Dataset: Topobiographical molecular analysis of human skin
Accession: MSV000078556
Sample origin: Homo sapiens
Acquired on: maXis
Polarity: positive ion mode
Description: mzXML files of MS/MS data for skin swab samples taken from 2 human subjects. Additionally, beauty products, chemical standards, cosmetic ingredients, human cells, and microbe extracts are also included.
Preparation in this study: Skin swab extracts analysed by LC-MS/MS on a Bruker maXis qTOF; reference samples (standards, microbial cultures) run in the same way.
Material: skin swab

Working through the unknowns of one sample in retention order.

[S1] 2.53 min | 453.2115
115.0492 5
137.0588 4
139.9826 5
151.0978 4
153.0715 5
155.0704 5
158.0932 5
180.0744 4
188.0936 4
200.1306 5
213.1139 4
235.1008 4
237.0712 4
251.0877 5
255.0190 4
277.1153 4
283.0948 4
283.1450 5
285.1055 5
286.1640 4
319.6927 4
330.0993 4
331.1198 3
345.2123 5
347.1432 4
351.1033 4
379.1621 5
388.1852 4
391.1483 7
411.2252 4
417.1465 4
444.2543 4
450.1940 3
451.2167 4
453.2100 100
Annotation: Best ion formula, uncertain: C18H38KO10+. This ion alone may not settle the call.

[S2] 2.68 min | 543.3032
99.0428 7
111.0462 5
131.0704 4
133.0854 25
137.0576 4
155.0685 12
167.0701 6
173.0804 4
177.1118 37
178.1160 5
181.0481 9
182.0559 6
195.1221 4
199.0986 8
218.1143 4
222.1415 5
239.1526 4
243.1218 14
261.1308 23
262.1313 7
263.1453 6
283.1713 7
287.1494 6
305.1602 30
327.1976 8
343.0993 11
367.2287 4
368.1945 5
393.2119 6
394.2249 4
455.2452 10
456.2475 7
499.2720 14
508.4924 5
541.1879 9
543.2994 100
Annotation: Best ion formula, uncertain: C24H47O13+.
Structure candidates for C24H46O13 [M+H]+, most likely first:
- O=C(O)CCCCC(=O)OCCOCCOCCOCCOCCOCCOCCOCCOCCO 12%
- O=C(CCCCC(=O)OCCOCCOCCOCCOCCO)OCCOCCOCCOCCO (in silico) 7%
- not listed 81%
Peak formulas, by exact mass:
- 99.0428: C5H7O2+
- 131.0704: C6H11O3+
- 133.0854: C6H13O3+
- 137.0576: C8H9O2+
- 155.0685: C8H11O3+
- 167.0701: C9H11O3+
- 173.0804: C8H13O4+
- 177.1118: C8H17O4+
- 181.0481: C9H9O4+
- 195.1221: C8H19O5+
- 243.1218: C12H19O5+
- 261.1308: C12H21O6+
- 263.1453: C12H23O6+
- 283.1713: C12H27O7+
- 287.1494: C14H23O6+
- 305.1602: C14H25O7+
- 327.1976: C14H31O8+
- 367.2287: C17H35O8+ loss of C7H12O5
- 393.2119: C18H33O9+ loss of C6H14O4
- 455.2452: C20H39O11+ loss of C4H8O2
- 499.2720: C22H43O12+ loss of C2H4O
- 543.2994: precursor

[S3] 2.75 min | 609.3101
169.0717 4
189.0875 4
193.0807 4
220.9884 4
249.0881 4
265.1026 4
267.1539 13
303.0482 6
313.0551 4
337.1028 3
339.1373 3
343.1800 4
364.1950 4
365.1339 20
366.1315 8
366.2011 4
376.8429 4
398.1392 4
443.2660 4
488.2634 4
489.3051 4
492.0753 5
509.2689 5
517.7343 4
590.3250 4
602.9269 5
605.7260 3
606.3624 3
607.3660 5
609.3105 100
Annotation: Best ion formula, uncertain: C26H50NaO14+. This ion alone may not settle the call.

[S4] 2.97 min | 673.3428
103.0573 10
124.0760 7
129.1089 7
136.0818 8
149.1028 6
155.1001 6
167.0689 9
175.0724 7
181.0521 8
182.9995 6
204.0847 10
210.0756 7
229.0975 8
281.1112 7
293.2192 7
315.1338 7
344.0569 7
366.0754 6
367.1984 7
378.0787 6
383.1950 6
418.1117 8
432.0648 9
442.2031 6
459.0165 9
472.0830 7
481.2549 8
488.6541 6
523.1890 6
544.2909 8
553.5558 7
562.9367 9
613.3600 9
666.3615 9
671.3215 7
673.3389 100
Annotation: Best ion formula, uncertain: C28H58KO15+. This ion alone may not settle the call.

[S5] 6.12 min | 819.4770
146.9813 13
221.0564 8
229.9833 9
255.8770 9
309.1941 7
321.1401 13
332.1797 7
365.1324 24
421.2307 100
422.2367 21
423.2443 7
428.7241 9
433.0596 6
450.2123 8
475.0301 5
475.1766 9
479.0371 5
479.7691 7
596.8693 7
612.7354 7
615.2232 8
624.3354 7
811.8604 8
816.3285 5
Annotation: Tentatively Tri(butoxyethyl)phosphate, CCCCOCCOP(=O)(OCCOCCCC)OCCOCCCC (C18H39O7P, [2M+Na]+). This ion alone may not settle the call.
Peak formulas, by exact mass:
- 475.1766: C16H38NaO10P2+

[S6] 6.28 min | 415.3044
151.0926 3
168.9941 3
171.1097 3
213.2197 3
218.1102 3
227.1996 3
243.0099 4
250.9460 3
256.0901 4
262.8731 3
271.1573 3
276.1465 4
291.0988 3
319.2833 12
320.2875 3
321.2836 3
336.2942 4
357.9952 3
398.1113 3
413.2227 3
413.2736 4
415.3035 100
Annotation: Composition C21H44NaO6+; not identified further. This ion alone may not settle the call.

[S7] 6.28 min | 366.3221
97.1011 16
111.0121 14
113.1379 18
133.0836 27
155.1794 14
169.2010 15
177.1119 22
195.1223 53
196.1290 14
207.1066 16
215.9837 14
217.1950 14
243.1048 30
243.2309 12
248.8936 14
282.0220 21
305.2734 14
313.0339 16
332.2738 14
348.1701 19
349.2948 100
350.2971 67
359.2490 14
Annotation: Composition C19H44NO5+; not identified further. A better scan would help confirm this.

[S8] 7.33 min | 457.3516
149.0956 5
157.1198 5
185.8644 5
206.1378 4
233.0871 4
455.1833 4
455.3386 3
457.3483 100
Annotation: Best ion formula, uncertain: C24H50NaO6+. This ion alone may not settle the call.
